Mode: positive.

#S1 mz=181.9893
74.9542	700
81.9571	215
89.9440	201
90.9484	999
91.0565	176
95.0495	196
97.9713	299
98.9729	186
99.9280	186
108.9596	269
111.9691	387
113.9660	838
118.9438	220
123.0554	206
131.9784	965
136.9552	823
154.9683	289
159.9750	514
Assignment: Reads as inorganic or metal-containing ion. Estimated probability 0.80. RT = 0.4 min

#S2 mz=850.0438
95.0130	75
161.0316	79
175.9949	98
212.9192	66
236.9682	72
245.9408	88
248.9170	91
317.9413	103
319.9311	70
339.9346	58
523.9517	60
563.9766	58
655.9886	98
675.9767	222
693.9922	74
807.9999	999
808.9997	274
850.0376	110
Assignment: Precursor loses C3H6 to 807.9999. Fragments with one fitting formula: 95.0130 C5H3O2+. RT = 0.6 min

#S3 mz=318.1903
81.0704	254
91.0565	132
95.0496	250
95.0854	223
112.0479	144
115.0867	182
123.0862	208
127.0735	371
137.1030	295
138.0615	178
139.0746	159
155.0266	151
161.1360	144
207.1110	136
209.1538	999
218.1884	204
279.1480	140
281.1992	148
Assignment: Fragments with one fitting formula: 115.0867 C5H11N2O+, 95.0854 C7H11+, 95.0496 C6H7O+, 81.0704 C6H9+. RT = 2.7 min

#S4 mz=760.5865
86.0983	265
87.1016	21
98.9855	10
104.1092	31
125.0014	206
143.0122	12
184.0753	999	C12H10NO+
185.0786	57
760.5859	17	C42H83NO8P+ (precursor)
Assignment: C42H83NO8P+; most likely C42H82NO8P as [M+H]+. No structure assigned. Class: Glycerophospholipids. This scan alone may not settle the call. Estimated probability 0.91. RT = 6.1 min

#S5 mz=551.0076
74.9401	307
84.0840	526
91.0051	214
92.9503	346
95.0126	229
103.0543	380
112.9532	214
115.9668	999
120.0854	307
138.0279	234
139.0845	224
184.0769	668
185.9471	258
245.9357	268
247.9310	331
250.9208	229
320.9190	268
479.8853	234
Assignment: Fragments with one fitting formula: 103.0543 C8H7+, 95.0126 C5H3O2+. RT = 9.0 min

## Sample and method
Acquired on: maXis
Study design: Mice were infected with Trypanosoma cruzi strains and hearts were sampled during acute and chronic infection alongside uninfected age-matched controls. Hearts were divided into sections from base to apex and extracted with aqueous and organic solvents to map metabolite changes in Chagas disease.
This injection: run type: blank
Data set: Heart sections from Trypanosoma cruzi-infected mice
